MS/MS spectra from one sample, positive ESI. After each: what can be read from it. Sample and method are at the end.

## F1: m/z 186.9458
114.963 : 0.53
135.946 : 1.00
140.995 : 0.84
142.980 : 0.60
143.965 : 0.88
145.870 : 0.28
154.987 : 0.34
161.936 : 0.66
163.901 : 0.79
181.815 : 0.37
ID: Reads as inorganic or metal-containing ion. tR 1126 s.

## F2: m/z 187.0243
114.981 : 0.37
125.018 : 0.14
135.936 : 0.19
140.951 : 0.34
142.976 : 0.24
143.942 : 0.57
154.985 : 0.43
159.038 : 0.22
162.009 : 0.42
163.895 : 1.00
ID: Reads as inorganic or metal-containing ion. tR 1117 s.

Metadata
Sample origin: Fungi
Acquired on: amaZon X
Preparation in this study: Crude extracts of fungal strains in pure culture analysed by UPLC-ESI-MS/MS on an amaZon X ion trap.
Setting: root endosphere isolate
Method: UPLC-ESI-MS/MS, amaZon X
Material: crude extract of pure fungal culture
Study: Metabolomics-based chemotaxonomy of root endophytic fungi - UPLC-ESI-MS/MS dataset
